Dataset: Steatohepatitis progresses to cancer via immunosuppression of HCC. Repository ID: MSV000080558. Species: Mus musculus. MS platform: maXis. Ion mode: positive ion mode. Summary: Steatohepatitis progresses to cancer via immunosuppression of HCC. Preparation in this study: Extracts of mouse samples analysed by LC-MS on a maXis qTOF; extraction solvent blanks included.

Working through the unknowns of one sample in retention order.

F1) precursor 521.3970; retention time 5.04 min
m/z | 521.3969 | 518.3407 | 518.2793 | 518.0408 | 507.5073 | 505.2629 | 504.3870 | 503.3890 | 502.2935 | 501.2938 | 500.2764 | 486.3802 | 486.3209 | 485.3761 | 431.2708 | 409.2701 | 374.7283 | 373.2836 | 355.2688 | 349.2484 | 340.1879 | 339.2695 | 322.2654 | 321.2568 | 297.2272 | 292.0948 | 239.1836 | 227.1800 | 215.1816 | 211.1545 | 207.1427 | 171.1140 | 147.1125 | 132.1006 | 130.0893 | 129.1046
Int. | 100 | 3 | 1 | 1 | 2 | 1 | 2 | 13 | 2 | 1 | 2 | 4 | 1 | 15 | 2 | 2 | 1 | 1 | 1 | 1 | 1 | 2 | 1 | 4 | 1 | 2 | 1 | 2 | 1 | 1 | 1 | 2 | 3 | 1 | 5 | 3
Neutral losses: H2O to 503.3890, 2 H2O to 485.3761. [M+H]+ of C30H52N2O5; a weak lead is Lys-CDCA, CC(CCC(=O)NC(CCCCN)C(=O)O)C1CCC2C3C(O)CC4CC(O)CCC4(C)C3CCC12C or something close to it. Likely class: Steroids and steroid derivatives.
Chance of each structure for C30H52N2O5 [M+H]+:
Lys-CDCA, CC(CCC(=O)NC(CCCCN)C(=O)O)C1CCC2C3C(O)CC4CC(O)CCC4(C)C3CCC12C, p=0.09
CC(CCC(=O)NCCCCC(N)C(=O)O)C1CCC2C3C(O)CC4CC(O)CCC4(C)C3CCC12C (in silico), p=0.06
CC(CCC(=O)NCCCCCC(=O)NO)C1CCC2C3C(O)CC4CC(O)CCC4(C)C3CCC12C, p=0.03
none of these, p=0.82

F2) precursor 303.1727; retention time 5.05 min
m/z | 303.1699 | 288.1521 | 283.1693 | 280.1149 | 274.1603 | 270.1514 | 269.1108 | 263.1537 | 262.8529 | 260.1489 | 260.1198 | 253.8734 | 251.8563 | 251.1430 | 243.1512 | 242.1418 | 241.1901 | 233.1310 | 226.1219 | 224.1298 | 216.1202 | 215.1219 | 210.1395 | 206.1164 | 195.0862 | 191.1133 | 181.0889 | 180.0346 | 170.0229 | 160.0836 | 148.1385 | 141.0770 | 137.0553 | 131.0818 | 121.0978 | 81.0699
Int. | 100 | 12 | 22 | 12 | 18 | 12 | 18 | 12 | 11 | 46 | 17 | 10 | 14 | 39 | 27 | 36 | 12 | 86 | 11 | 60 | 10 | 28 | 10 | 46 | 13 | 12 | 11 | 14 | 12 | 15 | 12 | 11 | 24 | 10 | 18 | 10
Neutral losses: C2H4O2 to 243.1512. Ion formula probably C17H23N2O3+. A better scan would help confirm this.

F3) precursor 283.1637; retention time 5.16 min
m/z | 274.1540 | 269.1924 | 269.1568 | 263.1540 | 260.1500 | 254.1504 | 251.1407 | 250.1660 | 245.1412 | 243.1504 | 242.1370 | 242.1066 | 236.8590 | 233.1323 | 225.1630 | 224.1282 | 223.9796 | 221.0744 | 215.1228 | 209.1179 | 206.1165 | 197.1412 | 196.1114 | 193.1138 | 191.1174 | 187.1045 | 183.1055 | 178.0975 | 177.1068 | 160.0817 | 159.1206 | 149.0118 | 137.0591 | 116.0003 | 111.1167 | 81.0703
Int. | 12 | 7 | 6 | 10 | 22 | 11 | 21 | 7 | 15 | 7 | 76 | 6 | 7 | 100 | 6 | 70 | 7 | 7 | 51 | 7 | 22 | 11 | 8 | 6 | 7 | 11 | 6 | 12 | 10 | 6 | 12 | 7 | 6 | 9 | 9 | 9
Ion formula probably C12H24N2NaO4+. A better scan would help confirm this. Some main peaks are unassigned, so the spectrum may be mixed.

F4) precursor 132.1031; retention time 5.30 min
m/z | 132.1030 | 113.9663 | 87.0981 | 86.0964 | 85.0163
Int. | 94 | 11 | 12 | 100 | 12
Neutral losses: CH2O2 to 86.0964. [M+H]+ of C6H13NO2; a weak lead is Leucine, CC(C)CC(N)C(=O)O or something close to it.
Chance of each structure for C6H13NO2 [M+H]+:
Leucine, CC(C)CC(N)C(=O)O, p=0.61
Isoleucine, CCC(C)C(N)C(=O)O, p=0.07
none of these, p=0.32

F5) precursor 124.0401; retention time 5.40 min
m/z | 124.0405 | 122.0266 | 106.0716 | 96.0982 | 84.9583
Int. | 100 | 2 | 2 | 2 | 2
Ion formula probably C6H6NO2+. A better scan would help confirm this.

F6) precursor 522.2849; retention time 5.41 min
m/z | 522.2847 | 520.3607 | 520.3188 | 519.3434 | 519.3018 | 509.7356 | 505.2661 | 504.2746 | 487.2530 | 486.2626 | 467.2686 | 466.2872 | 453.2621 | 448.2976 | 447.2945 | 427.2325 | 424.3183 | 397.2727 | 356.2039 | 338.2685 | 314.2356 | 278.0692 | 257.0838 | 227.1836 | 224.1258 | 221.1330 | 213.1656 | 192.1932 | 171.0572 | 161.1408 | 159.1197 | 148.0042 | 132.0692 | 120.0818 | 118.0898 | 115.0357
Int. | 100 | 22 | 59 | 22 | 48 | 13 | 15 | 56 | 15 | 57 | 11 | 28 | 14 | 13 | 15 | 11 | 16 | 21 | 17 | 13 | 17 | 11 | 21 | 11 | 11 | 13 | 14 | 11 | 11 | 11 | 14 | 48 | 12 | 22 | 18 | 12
Neutral losses: H2O to 504.2746, 2 H2O to 486.2626. Composition C26H45NNaO6S+; not identified further. A better scan would help confirm this.

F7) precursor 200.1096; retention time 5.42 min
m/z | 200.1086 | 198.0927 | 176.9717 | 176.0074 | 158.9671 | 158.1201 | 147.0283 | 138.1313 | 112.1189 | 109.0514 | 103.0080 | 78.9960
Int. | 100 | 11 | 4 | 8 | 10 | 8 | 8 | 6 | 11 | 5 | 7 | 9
Ion formula probably C13H14NO+. A better scan would help confirm this.

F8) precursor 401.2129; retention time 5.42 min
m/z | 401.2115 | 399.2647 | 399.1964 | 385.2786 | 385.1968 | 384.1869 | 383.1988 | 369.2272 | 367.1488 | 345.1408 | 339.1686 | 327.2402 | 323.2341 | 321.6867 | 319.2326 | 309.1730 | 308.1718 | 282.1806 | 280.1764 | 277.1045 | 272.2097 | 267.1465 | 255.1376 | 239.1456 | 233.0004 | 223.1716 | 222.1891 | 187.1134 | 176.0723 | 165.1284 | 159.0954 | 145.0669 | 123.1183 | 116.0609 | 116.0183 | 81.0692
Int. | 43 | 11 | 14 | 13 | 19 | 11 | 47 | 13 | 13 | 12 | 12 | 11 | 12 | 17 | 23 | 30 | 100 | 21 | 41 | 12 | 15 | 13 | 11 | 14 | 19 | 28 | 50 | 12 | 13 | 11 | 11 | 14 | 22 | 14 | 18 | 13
Neutral losses: NH3 to 384.1869, H2O to 383.1988. Ion C19H33N2O5S+, likely [M+H]+ of C19H32N2O5S; structure open. A better scan would help confirm this.

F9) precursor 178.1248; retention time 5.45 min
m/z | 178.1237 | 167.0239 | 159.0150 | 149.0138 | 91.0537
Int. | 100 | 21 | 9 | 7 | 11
Ion formula probably C11H16NO+. A better scan would help confirm this.

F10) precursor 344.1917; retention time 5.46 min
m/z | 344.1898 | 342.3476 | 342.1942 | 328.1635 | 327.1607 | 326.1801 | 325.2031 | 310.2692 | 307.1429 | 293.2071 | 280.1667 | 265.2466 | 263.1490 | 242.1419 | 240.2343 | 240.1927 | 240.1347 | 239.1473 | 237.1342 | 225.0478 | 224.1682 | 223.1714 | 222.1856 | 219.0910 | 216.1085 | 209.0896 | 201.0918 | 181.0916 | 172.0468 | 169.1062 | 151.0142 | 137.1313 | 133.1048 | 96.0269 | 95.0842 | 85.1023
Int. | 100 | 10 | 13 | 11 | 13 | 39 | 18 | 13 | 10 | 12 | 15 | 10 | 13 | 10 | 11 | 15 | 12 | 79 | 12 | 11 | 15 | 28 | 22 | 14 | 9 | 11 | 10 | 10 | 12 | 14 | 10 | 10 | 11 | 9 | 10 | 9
Neutral losses: H2O to 326.1801. Ion formula probably C17H30NO4S+. A better scan would help confirm this.

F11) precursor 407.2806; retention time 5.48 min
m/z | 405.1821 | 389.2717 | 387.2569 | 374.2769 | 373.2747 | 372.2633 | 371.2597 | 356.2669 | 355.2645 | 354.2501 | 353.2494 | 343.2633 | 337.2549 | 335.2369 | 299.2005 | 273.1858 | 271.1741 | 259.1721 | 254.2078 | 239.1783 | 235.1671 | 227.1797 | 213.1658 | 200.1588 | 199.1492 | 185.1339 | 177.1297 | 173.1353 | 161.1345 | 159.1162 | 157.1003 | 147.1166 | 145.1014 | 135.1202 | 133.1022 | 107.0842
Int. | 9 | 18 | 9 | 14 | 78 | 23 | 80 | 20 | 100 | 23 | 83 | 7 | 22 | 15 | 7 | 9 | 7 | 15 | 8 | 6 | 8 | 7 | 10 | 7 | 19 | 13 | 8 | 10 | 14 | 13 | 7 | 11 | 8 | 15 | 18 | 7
Neutral losses: H2O to 389.2717, 2 H2O to 371.2597, 3 H2O to 353.2494. Fragments: 389.2717 C24H37O4+, 371.2597 C24H35O3+, 353.2494 C24H33O2+, 259.1721 C17H23O2+, 199.1492 C15H19+, 133.1022 C10H13+. Ion C24H39O5+, likely [M+H]+ of C24H38O5; structure open.

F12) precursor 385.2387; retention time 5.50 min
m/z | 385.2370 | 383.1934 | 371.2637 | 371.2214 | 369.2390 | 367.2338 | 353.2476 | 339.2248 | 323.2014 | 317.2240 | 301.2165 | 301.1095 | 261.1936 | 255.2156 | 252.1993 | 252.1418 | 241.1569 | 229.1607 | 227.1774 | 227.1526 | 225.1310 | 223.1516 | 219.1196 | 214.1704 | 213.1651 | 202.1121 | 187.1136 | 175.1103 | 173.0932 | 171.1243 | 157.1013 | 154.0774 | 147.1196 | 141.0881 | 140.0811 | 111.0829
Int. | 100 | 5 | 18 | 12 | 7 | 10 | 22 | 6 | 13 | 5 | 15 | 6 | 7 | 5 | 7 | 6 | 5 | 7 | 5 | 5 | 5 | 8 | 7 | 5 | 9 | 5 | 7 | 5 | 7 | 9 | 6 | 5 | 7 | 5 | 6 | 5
Ion formula probably C24H33O4+. A better scan would help confirm this.

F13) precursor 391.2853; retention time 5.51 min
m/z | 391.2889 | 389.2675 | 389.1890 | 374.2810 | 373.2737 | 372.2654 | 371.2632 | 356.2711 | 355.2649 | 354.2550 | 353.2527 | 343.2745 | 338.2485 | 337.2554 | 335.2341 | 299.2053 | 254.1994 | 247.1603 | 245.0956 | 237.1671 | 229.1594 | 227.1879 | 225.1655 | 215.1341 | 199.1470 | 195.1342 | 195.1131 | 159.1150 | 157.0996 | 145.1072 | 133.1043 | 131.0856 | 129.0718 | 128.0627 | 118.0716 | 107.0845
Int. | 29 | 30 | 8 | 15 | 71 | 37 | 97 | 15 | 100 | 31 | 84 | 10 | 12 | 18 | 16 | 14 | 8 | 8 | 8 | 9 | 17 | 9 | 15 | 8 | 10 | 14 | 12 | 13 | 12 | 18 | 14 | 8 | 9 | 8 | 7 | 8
Neutral losses: H2O to 373.2737, 2 H2O to 355.2649, 3 H2O to 337.2554. Main product ions: 373.2737 C24H37O3+, 355.2649 C24H35O2+, 337.2554 C24H33O+, 229.1594 C16H21O+, 199.1470 C15H19+, 129.0718 C10H9+. Composition C24H39O4+; not identified further.

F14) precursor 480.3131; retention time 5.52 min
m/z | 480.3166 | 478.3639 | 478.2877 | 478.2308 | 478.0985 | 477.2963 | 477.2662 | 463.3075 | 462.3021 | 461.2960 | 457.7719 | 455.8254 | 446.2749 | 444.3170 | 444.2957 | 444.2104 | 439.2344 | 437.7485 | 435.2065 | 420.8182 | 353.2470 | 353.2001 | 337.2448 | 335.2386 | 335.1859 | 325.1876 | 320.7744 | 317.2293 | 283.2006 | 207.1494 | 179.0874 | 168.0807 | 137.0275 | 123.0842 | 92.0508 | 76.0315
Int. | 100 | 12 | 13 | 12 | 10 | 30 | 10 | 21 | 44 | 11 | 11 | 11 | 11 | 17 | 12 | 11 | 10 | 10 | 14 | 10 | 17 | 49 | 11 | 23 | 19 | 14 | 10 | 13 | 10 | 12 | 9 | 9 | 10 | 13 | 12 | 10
Neutral losses: H2O to 462.3021. Ion formula probably C27H46NO4S+. A better scan would help confirm this.

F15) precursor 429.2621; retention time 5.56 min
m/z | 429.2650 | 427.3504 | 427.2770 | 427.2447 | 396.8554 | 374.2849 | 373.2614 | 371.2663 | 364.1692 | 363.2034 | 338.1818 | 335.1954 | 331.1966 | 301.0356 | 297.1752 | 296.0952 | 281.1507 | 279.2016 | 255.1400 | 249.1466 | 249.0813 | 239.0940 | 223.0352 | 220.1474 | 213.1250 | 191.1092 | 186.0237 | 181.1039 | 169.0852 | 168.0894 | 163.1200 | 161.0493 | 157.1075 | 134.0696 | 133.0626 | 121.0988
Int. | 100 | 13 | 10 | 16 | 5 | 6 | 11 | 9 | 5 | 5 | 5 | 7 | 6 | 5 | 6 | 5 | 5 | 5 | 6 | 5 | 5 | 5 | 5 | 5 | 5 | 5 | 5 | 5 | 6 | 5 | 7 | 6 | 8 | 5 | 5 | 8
Ion formula probably C24H38NaO5+. A better scan would help confirm this.
